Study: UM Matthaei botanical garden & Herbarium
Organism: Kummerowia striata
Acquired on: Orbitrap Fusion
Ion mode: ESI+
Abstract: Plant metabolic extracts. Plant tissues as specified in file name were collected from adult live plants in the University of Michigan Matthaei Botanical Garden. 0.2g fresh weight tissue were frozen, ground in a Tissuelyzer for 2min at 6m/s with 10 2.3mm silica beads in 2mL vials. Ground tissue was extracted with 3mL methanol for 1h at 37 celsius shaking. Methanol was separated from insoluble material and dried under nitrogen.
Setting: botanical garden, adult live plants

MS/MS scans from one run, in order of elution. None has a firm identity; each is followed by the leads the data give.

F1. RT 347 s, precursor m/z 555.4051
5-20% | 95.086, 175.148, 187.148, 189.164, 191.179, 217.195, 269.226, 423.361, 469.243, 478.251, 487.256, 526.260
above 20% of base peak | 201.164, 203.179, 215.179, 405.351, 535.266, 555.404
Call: Tentative composition C35H55O5+. Confidence 0.78.
Annotated peaks: 95.086 C7H11+; 175.148 C13H19+; 187.148 C14H19+; 189.164 C14H21+; 191.179 C14H23+; 201.164 C15H21+; 203.179 C15H23+; 215.179 C16H23+; 217.195 C16H25+; 269.226 C20H29+; 405.351 C30H45+; 423.361 C30H47O+; 555.404 precursor

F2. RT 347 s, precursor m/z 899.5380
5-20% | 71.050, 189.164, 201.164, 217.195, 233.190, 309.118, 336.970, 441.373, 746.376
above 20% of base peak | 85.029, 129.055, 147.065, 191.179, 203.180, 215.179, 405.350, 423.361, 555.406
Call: C47H79O16+; most likely C47H78O16 as [M+H]+. No structure assigned. Confidence 0.89.
Annotated peaks: 71.050 C4H7O+; 85.029 C4H5O2+; 129.055 C6H9O3+; 147.065 C6H11O4+; 189.164 C14H21+; 191.179 C14H23+; 201.164 C15H21+; 203.180 C15H23+; 215.179 C16H23+; 217.195 C16H25+; 233.190 C16H25O+; 309.118 C12H21O9+; 336.970 C9H5O14+; 405.350 C30H45+; 423.361 C30H47O+; 441.373 C30H49O2+; 555.406 C35H55O5+

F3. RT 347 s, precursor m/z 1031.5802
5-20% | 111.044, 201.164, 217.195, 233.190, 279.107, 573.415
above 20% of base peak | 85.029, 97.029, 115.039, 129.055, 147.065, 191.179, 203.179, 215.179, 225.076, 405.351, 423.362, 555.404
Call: Tentatively Melilotoside D, CC1OC(OC2C(OC3C(OC4CCC5(C)C(CCC6(C)C5CC=C5C7CC(C)(C)CC(O)C7(C)CCC56C)C4(C)CO)OCC(O)C3O)OC(CO)C(O)C2OC2OCC(O)C(O)C2O)C(O)C(O)C1O or a related isomer (C52H86O20, [M+H]+). Likely class: Prenol lipids. Confidence 0.52.
Annotated peaks: 85.029 C4H5O2+; 97.029 C5H5O2+; 111.044 C6H7O2+; 115.039 C5H7O3+; 129.055 C6H9O3+; 147.065 C6H11O4+; 191.179 C14H23+; 201.164 C15H21+; 203.179 C15H23+; 215.179 C16H23+; 217.195 C16H25+; 225.076 C11H13O5+; 233.190 C16H25O+; 279.107 C11H19O8+; 405.351 C30H45+; 423.362 C30H47O+; 573.415 C35H57O6+

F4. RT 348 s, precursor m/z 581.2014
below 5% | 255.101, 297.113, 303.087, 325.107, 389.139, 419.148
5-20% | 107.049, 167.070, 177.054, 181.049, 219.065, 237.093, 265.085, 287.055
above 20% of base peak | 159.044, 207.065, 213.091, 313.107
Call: Ranked ion formulas (unconfirmed): C31H33O11+ (95% of fragment height). If right, neutral C31H32O11, [M+H]+. Under C31H33O11+: peaks explained: 389.139 C24H21O5+, 325.107 C19H17O5+, 313.107 C18H17O5+, 303.087 C16H15O6+, 297.113 C18H17O4+, 287.055 C15H11O6+, 265.085 C17H13O3+, 219.065 C12H11O4+, 213.091 C14H13O2+, 207.065 C11H11O4+, 181.049 C9H9O4+, 177.054 C10H9O3+, 167.070 C9H11O3+, 159.044 C10H7O2+, 107.049 C7H7O+.

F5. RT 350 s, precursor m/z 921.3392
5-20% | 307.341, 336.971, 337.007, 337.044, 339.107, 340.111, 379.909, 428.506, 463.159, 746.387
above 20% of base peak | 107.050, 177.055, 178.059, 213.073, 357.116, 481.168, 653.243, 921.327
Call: Tentative composition C44H57O21+. This ion alone may not settle the call. Confidence 0.68.
Annotated peaks: 107.050 C7H7O+; 177.055 C10H9O3+; 339.107 C16H19O8+; 340.111 C23H16O3+•; 463.159 C23H27O10+; 481.168 C23H29O11+; 653.243 C31H41O15+

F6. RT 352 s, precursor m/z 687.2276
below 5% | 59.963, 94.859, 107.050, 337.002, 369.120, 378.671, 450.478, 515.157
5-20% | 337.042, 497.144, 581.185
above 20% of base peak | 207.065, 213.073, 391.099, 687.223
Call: Tentative composition C35H35N4O11+. A better scan would help confirm this.

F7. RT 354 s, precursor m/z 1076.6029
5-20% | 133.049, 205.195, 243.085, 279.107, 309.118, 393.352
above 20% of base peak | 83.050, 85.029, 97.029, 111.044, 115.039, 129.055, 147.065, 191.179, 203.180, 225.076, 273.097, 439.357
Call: Tentatively CC1OC(OC2C(OC3C(OC4CCC5(C)C(CCC6(C)C5CC=C5C7CC(C)(C)CCC7(C(=O)OC7OC(CO)C(O)C(O)C7O)CCC56C)C4(C)C)OCC(O)C3O)OC(CO)C(O)C2O)C(O)C(O)C1O or a related isomer (C53H86O21, [M+NH4]+). Likely class: Prenol lipids. Confidence 0.52.
Annotated peaks: 83.050 C5H7O+; 85.029 C4H5O2+; 97.029 C5H5O2+; 111.044 C6H7O2+; 115.039 C5H7O3+; 129.055 C6H9O3+; 133.049 C5H9O4+; 147.065 C6H11O4+; 191.179 C14H23+; 203.180 C15H23+; 205.195 C15H25+; 225.076 C11H13O5+; 273.097 C12H17O7+; 279.107 C11H19O8+; 309.118 C12H21O9+; 393.352 C29H45+; 439.357 C30H47O2+

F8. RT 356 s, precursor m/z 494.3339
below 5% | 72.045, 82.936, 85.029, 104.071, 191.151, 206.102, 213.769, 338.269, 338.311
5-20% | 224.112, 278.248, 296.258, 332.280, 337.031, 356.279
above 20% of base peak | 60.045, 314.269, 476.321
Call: C24H48NO9+; most likely C24H47NO9 as [M+H]+. No structure assigned. Confidence 0.74.
Annotated peaks: 60.045 C2H6NO+; 85.029 C4H5O2+; 104.071 C4H10NO2+; 206.102 C8H16NO5+; 224.112 C8H18NO6+; 296.258 C18H34NO2+; 314.269 C18H36NO3+; 332.280 C18H38NO4+; 356.279 C20H38NO4+; 476.321 C24H46NO8+ loss of H2O

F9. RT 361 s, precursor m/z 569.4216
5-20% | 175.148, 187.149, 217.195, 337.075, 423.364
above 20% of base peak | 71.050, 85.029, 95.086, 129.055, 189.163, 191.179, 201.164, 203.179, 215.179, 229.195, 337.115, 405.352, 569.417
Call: Tentative composition C36H57O5+. Confidence 0.57.
Annotated peaks: 71.050 C4H7O+; 85.029 C4H5O2+; 95.086 C7H11+; 129.055 C6H9O3+; 175.148 C13H19+; 187.149 C14H19+; 189.163 C14H21+; 191.179 C14H23+; 201.164 C15H21+; 203.179 C15H23+; 215.179 C16H23+; 217.195 C16H25+; 229.195 C17H25+; 405.352 C30H45+; 423.364 C30H47O+; 569.417 precursor
Candidates for C36H56O5 [M+H]+, with the chance of each: C=C(C)C1CCC2(C=O)CCC3(C)C(CCC4C5(C)CCC(OC(=O)CC(C)(C)C(=O)O)C(C)(C)C5CCC43C)C12, p=0.07; CC1(C)CCC2(COC(=O)CCCCC(=O)O)CCC3(C)C(=CCC4C5(C)CCC(=O)C(C)(C)C5CCC43C)C2C1, p=0.03; not listed, p=0.90

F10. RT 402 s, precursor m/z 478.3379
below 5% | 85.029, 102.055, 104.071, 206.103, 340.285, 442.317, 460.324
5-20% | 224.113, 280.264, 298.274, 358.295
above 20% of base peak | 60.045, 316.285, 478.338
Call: Tentatively the lipid HexCer 18:0;O2 (C24H47NO8, [M+H]+). Confidence 0.62.
Annotated peaks: 60.045 C2H6NO+; 85.029 C4H5O2+; 206.103 C8H16NO5+; 224.113 C8H18NO6+; 280.264 C18H34NO+; 298.274 C18H36NO2+; 316.285 C18H38NO3+; 358.295 C20H40NO4+; 478.338 precursor

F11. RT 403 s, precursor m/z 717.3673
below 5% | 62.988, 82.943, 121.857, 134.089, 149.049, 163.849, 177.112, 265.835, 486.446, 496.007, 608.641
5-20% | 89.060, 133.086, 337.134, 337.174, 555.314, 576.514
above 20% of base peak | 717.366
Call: Losses from the precursor: C6H10O5 to 555.314. Small ions: 89.060 C4H9O2+. Commonly read as 89.060 (polyethylene glycol unit), though other structures fit.

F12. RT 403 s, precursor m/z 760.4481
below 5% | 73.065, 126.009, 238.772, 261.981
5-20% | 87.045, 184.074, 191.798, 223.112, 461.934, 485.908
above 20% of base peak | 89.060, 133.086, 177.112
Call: Small ions: 89.060 C4H9O2+, 87.045 C4H7O2+. Commonly read as 89.060 (polyethylene glycol unit), though other structures fit.

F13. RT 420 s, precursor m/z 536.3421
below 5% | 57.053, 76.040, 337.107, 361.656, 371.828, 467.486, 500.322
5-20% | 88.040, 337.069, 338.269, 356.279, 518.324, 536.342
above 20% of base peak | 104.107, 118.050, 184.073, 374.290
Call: C26H50NO10+; most likely C26H49NO10 as [M+H]+. No structure assigned. Likely class: Fatty Acyls. Confidence 0.85.
Annotated peaks: 88.040 C3H6NO2+; 104.107 C5H14NO+; 118.050 C4H8NO3+; 184.073 C9H12O4+•; 338.269 C20H36NO3+; 356.279 C20H38NO4+; 374.290 C20H40NO5+; 500.322 C26H46NO8+ loss of 2 H2O; 536.342 precursor

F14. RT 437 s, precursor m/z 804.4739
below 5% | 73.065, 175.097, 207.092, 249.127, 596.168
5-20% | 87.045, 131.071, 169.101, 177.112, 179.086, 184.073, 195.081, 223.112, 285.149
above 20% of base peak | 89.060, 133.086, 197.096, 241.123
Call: Small ions: 169.101 C13H13+, 133.086 C6H13O3+, 131.071 C6H11O3+, 89.060 C4H9O2+, 87.045 C4H7O2+. Commonly read as 133.086 (polyethylene glycol unit), 89.060 (polyethylene glycol unit), though other structures fit.

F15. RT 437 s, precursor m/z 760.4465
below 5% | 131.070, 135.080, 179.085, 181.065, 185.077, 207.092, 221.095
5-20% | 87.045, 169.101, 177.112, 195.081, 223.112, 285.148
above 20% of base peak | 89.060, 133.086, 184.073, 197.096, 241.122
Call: Small ions: 169.101 C13H13+, 133.086 C6H13O3+, 89.060 C4H9O2+, 87.045 C4H7O2+. Commonly read as 133.086 (polyethylene glycol unit), 89.060 (polyethylene glycol unit), though other structures fit.

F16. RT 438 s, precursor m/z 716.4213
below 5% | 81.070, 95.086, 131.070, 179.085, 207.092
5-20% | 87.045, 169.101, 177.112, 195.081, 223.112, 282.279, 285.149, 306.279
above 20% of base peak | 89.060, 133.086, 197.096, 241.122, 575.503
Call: Ranked ion formulas (unconfirmed): C36H62NO13+ (88% of fragment height). If right, neutral C36H58O13, [M+NH4]+. Under C36H62NO13+: peaks explained: 306.279 C20H36NO+, 285.149 C18H21O3+, 282.279 C18H36NO+, 241.122 C16H17O2+, 223.112 C16H15O+, 197.096 C14H13O+, 195.081 C14H11O+, 179.085 C14H11+, 177.112 C8H17O4+, 169.101 C13H13+, 133.086 C6H13O3+, 95.086 C7H11+, 89.060 C4H9O2+, 87.045 C4H7O2+, 81.070 C6H9+.

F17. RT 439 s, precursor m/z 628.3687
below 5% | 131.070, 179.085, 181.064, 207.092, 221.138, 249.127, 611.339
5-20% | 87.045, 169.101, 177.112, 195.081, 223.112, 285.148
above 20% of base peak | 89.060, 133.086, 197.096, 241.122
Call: Tentative composition C32H54NO11+. Confidence 0.51.
Annotated peaks: 87.045 C4H7O2+; 89.060 C4H9O2+; 131.070 C6H11O3+; 133.086 C6H13O3+; 169.101 C13H13+; 177.112 C8H17O4+; 179.085 C14H11+; 195.081 C14H11O+; 197.096 C14H13O+; 223.112 C16H15O+; 241.122 C16H17O2+; 285.148 C18H21O3+

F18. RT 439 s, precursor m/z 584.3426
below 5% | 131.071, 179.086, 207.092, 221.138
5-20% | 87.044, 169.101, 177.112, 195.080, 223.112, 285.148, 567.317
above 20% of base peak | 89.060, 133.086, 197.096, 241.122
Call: Tentative composition C30H50NO10+. Confidence 0.51.
Annotated peaks: 87.044 C4H7O2+; 89.060 C4H9O2+; 133.086 C6H13O3+; 169.101 C13H13+; 177.112 C8H17O4+; 179.086 C14H11+; 195.080 C14H11O+; 197.096 C14H13O+; 223.112 C16H15O+; 241.122 C16H17O2+; 285.148 C18H21O3+; 567.317 C30H47O10+ loss of NH3

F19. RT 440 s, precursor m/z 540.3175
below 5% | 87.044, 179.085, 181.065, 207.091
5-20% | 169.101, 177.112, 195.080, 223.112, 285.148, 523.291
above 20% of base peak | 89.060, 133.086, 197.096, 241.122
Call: C28H46NO9+; most likely C28H42O9 as [M+NH4]+. No structure assigned. Confidence 0.89.
Annotated peaks: 87.044 C4H7O2+; 89.060 C4H9O2+; 133.086 C6H13O3+; 169.101 C13H13+; 177.112 C8H17O4+; 195.080 C14H11O+; 197.096 C14H13O+; 223.112 C16H15O+; 241.122 C16H17O2+; 285.148 C18H21O3+; 523.291 C28H43O9+ loss of NH3
Candidates for C28H42O9 [M+NH4]+, with the chance of each: OCCOCCOCCOCCOCCOCCOCCOCCOc1ccccc1-c1ccccc1 (in silico), p=0.11; OCCOCCOCCOCCOCCOCCOCCOCCOc1ccc(-c2ccccc2)cc1 (in silico), p=0.03; not listed, p=0.86

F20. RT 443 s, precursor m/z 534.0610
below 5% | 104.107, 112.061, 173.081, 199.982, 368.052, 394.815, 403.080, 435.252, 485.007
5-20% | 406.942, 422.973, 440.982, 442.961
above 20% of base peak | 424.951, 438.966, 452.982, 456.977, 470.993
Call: Reads as inorganic or metal-containing ion. Confidence 0.80.

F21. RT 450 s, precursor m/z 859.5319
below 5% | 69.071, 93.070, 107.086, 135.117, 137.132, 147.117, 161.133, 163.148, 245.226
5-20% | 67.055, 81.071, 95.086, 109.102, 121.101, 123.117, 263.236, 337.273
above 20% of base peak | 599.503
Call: Tentatively the lipid PI 36:4 (C45H79O13P, [M+H]+). Confidence 0.69.
Annotated peaks: 67.055 C5H7+; 69.071 C5H9+; 81.071 C6H9+; 95.086 C7H11+; 109.102 C8H13+; 121.101 C9H13+; 123.117 C9H15+; 263.236 C18H31O+; 337.273 C21H37O3+; 599.503 C39H67O4+

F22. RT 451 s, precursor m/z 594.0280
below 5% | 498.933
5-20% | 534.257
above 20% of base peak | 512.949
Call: Reads as inorganic or metal-containing ion. Confidence 0.80.

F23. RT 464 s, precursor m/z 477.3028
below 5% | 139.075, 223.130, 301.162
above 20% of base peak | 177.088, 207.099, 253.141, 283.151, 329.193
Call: No annotation.

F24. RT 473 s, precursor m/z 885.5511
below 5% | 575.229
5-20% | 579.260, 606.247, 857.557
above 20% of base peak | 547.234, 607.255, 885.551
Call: Tentatively Pheophytin-b, C=Cc1c(C)c2cc3nc(c4c5[nH]c(cc6nc(cc1[nH]2)C(C=O)=C6CC)c(C)c5C(=O)C4C(=O)OC)C(CCC(=O)OCC=C(C)CCCC(C)CCCC(C)CCCC(C)C)C3C or a related isomer (C55H72N4O6, [M+H]+). Likely class: Tetrapyrroles and derivatives. Confidence 0.67.
Annotated peaks: 547.234 C33H31N4O4+; 579.260 C34H35N4O5+; 606.247 C35H34N4O6+•; 607.255 C35H35N4O6+; 857.557 C54H73N4O5+ loss of CO; 885.551 precursor
Candidates for C55H72N4O6 [M+H]+, with the chance of each: Pheophytin-b, C=Cc1c(C)c2cc3nc(c4c5[nH]c(cc6nc(cc1[nH]2)C(C=O)=C6CC)c(C)c5C(=O)C4C(=O)OC)C(CCC(=O)OCC=C(C)CCCC(C)CCCC(C)CCCC(C)C)C3C, p=0.67; not listed, p=0.33

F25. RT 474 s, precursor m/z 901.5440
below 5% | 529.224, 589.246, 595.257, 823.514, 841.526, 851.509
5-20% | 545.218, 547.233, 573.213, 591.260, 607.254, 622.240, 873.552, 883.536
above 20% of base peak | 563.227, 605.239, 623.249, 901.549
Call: Tentative composition C55H73N4O7+. Confidence 0.64.
Annotated peaks: 545.218 C33H29N4O4+; 547.233 C33H31N4O4+; 563.227 C33H31N4O5+; 573.213 C34H29N4O5+; 591.260 C35H35N4O5+; 605.239 C35H33N4O6+; 607.254 C35H35N4O6+; 623.249 C35H35N4O7+; 841.526 C53H69N4O5+ loss of C2H4O2; 873.552 C54H73N4O6+ loss of CO; 883.536 C55H71N4O6+ loss of H2O; 901.549 precursor
Candidates for C55H72N4O7 [M+H]+, with the chance of each: C=Cc1c(C)c2cc3nc(c4c5[nH]c(cc6nc(cc1[nH]2)C(C=O)=C6CC)c(C)c5C(=O)C4(O)C(=O)OC)C(CCC(=O)OCC=C(C)CCCC(C)CCCC(C)CCCC(C)C)C3C, p=0.43; not listed, p=0.57
